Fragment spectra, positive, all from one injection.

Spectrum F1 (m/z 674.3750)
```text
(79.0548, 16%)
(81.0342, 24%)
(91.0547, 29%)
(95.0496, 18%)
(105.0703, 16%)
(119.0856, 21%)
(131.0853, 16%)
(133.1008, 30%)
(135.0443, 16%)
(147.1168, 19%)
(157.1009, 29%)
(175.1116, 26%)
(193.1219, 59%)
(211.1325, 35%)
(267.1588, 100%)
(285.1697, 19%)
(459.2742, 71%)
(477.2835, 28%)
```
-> Likely formula C33H52O13 ([M+NH4]+, ion C33H56NO13+). Retention 4.6 min.
Peak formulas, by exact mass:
- 79.0548 C6H7+
- 81.0342 C5H5O+
- 91.0547 C7H7+
- 95.0496 C6H7O+
- 105.0703 C8H9+
- 119.0856 C9H11+
- 131.0853 C10H11+
- 133.1008 C10H13+
- 135.0443 C8H7O2+
- 147.1168 C11H15+
- 157.1009 C12H13+
- 175.1116 C12H15O+
- 193.1219 C12H17O2+
- 211.1325 C12H19O3+
- 267.1588 C15H23O4+
- 285.1697 C15H25O5+
- 477.2835 C27H41O7+

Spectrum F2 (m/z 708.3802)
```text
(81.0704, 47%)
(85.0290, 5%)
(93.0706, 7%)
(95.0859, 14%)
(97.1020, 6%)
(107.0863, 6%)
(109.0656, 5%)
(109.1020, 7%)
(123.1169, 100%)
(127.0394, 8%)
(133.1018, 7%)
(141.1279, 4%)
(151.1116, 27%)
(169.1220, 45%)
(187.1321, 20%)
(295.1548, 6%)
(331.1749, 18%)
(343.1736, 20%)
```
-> Likely formula C33H54O15 ([M+NH4]+, ion C33H58NO15+). This scan alone may not settle the call. Retention 4.6 min.
Peak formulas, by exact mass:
- 81.0704 C6H9+
- 85.0290 C4H5O2+
- 93.0706 C7H9+
- 95.0859 C7H11+
- 97.1020 C7H13+
- 107.0863 C8H11+
- 109.0656 C7H9O+
- 109.1020 C8H13+
- 123.1169 C9H15+
- 127.0394 C6H7O3+
- 133.1018 C10H13+
- 141.1279 C9H17O+
- 151.1116 C10H15O+
- 169.1220 C10H17O2+
- 187.1321 C10H19O3+
- 295.1548 C16H23O5+
- 331.1749 C16H27O7+

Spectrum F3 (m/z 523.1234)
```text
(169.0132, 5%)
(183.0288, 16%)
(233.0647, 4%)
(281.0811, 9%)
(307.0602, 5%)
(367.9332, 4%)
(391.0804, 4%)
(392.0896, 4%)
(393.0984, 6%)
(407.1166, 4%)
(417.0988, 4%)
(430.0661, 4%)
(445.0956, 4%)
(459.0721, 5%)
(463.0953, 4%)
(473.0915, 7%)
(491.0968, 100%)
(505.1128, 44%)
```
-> Neutral losses: H2O to 505.1128, CH4O to 491.0968. Ranked ion formulas (unconfirmed): C25H25ClN2NaO7+ (score 0.08, explains 85%). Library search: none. Retention 4.7 min.

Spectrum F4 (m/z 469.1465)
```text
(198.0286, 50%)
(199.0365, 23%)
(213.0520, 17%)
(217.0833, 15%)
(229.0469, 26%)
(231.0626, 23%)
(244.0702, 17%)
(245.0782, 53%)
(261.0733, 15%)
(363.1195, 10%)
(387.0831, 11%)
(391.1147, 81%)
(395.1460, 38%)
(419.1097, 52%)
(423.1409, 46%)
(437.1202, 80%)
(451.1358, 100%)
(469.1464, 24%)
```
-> Tentative composition C23H26NaO9+. This ion alone may not settle the call. Retention 4.7 min.
Peak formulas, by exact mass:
- 198.0286 C10H7NaO3+•
- 199.0365 C10H8NaO3+
- 213.0520 C11H10NaO3+
- 217.0833 C11H14NaO3+
- 229.0469 C11H10NaO4+
- 231.0626 C11H12NaO4+
- 244.0702 C12H13NaO4+•
- 245.0782 C12H14NaO4+
- 261.0733 C12H14NaO5+
- 363.1195 C20H20NaO5+
- 391.1147 C21H20NaO6+
- 395.1460 C21H24NaO6+
- 423.1409 C22H24NaO7+
- 437.1202 C22H22NaO8+
- 451.1358 C23H24NaO8+
- 469.1464 C23H26NaO9+ (precursor)

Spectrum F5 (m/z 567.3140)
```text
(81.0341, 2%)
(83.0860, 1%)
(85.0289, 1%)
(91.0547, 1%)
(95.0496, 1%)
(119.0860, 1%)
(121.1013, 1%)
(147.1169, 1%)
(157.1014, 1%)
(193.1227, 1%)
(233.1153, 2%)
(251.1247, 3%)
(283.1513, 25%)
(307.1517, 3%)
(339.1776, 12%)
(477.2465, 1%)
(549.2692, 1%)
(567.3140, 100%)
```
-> Likely formula C28H48O10 ([M+Na]+, ion C28H48NaO10+). This scan alone may not settle the call. Retention 4.7 min.
Peak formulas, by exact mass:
- 81.0341 C5H5O+
- 91.0547 C7H7+
- 147.1169 C11H15+
- 193.1227 C12H17O2+
- 233.1153 C12H18NaO3+
- 251.1247 C12H20NaO4+
- 283.1513 C13H24NaO5+
- 307.1517 C15H24NaO5+
- 339.1776 C16H28NaO6+
- 567.3140 C28H48NaO10+ (precursor)

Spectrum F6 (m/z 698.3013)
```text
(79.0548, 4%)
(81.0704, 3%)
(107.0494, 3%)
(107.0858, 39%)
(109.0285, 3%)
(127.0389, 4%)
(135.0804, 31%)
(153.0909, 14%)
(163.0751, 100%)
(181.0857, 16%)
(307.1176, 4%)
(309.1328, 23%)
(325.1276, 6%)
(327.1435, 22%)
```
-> Tentative composition C33H48NO15+. Retention 4.7 min.
Peak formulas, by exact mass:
- 79.0548 C6H7+
- 107.0858 C8H11+
- 135.0804 C9H11O+
- 153.0909 C9H13O2+
- 163.0751 C10H11O2+
- 181.0857 C10H13O3+
- 309.1328 C16H21O6+
- 325.1276 C16H21O7+
- 327.1435 C16H23O7+

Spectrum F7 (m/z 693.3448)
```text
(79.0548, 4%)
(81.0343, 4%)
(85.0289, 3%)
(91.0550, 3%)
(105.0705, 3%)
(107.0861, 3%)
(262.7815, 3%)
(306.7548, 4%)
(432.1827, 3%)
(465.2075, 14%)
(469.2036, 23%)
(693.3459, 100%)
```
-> Tentative composition C34H54NaO13+. Retention 4.7 min.
Peak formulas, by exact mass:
- 79.0548 C6H7+
- 81.0343 C5H5O+
- 85.0289 C4H5O2+
- 91.0550 C7H7+
- 105.0705 C8H9+
- 107.0861 C8H11+
- 469.2036 C21H34NaO10+
- 693.3459 C34H54NaO13+ (precursor)

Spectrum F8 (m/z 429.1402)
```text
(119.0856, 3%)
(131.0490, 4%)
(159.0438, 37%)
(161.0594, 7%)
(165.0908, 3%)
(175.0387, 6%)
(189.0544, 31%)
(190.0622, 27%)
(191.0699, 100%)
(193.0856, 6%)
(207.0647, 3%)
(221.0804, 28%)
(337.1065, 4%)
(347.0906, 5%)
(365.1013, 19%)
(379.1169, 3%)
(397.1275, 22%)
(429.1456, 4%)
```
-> Ranked ion formulas (unconfirmed): C20H21N4O7+ (score 0.51, explains 100%). If right, neutral C20H20N4O7, [M+H]+. If C20H21N4O7+: peaks explained: 221.0804 C12H13O4+, 193.0856 C11H13O3+, 191.0699 C11H11O3+, 190.0622 C9H8N3O2+, 189.0544 C11H9O3+, 175.0387 C10H7O3+, 161.0594 C10H9O2+, 159.0438 C10H7O2+. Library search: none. Retention 4.8 min.

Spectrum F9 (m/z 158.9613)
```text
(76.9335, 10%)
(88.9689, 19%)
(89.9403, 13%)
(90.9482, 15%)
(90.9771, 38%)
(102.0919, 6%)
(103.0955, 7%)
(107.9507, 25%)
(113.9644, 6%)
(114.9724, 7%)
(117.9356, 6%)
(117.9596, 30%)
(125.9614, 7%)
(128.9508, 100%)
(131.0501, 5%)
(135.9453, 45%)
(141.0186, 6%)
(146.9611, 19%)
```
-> Likely inorganic or metal-containing ion. Retention 4.8 min.

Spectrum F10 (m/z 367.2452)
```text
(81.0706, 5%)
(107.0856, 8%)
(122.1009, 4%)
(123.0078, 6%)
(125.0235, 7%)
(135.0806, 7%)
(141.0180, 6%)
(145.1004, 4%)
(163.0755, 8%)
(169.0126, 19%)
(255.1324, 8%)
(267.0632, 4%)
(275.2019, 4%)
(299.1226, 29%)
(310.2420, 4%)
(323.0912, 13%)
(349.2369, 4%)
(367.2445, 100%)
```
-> By mass alone: 135.0806 C9H11O+, 125.0235 C6H5O3+, 107.0856 C8H11+. No formula scored well. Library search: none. Retention 4.8 min.

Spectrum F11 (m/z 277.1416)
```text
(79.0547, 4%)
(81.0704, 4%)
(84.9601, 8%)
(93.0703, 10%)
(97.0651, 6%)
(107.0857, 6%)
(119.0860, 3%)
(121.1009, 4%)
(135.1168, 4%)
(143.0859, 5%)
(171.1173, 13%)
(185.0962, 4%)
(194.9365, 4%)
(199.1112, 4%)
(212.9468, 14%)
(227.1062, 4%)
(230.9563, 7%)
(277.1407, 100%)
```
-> Likely formula C14H22O4 ([M+Na]+, ion C14H22NaO4+). This ion alone may not settle the call. Retention 4.8 min.
Peak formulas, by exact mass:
- 79.0547 C6H7+
- 81.0704 C6H9+
- 93.0703 C7H9+
- 97.0651 C6H9O+
- 107.0857 C8H11+
- 119.0860 C9H11+
- 121.1009 C9H13+
- 135.1168 C10H15+
- 143.0859 C11H11+
- 171.1173 C13H15+
- 185.0962 C13H13O+
- 199.1112 C14H15O+
- 277.1407 C14H22NaO4+ (precursor)

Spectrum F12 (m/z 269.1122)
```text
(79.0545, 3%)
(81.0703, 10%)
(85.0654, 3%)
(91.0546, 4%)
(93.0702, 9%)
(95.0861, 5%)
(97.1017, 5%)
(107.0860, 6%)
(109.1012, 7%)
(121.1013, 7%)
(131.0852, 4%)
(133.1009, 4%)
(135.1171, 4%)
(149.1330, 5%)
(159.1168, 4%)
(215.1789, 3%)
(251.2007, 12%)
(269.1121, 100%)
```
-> By mass alone: 131.0852 C10H11+, 109.1012 C8H13+, 107.0860 C8H11+, 97.1017 C7H13+, 95.0861 C7H11+, 93.0702 C7H9+, 91.0546 C7H7+, 85.0654 C5H9O+, 81.0703 C6H9+, 79.0545 C6H7+. No formula scored well. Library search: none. Retention 4.9 min.

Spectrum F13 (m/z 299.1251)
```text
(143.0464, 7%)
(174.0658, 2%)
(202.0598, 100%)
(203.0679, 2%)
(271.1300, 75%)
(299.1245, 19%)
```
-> Neutral losses: CO to 271.1300. Ranked ion formulas (unconfirmed): C11H24O7P+ (score 0.52, explains 78%); C16H20NaO4+ (score 0.33, explains 82%). If right, neutral C11H23O7P, [M+H]+. If C11H24O7P+: fragments: 271.1300 C10H24O6P+, 143.0464 C3H12O4P+. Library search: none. Retention 4.9 min.

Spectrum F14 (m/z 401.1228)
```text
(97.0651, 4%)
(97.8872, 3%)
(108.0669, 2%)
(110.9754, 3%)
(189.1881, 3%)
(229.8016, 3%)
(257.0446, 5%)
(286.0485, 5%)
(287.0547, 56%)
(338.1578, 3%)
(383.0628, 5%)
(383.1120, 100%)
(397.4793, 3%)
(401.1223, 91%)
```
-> Likely formula C21H20O8 ([M+H]+, ion C21H21O8+). Retention 4.9 min.
Peak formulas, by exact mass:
- 97.0651 C6H9O+
- 257.0446 C14H9O5+
- 287.0547 C15H11O6+
- 383.1120 C21H19O7+
- 401.1223 C21H21O8+ (precursor)

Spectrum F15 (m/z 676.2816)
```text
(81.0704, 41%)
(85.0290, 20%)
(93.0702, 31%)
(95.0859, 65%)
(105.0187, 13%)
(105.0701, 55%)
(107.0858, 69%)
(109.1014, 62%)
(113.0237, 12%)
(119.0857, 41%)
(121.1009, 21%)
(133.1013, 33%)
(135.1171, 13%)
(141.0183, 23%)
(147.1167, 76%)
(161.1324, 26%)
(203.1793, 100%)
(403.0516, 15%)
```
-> Likely formula C30H42O16 ([M+NH4]+, ion C30H46NO16+). Retention 4.9 min.
Peak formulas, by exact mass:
- 81.0704 C6H9+
- 85.0290 C4H5O2+
- 93.0702 C7H9+
- 95.0859 C7H11+
- 105.0187 C3H5O4+
- 105.0701 C8H9+
- 107.0858 C8H11+
- 109.1014 C8H13+
- 113.0237 C5H5O3+
- 119.0857 C9H11+
- 121.1009 C9H13+
- 133.1013 C10H13+
- 135.1171 C10H15+
- 141.0183 C6H5O4+
- 147.1167 C11H15+
- 161.1324 C12H17+
- 203.1793 C15H23+
- 403.0516 C15H15O13+

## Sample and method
Sample origin: Stachytarpheta cayennensis
Mass spectrometer: Q Exactive
Preparation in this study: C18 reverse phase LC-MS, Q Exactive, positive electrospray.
Sample metadata: method: C18 reverse phase, positive mode, Q Exactive; latitude and longitude as deposited: 21.64 N, 158.06 W; extract: methanol-water (4:1); material: plant
Data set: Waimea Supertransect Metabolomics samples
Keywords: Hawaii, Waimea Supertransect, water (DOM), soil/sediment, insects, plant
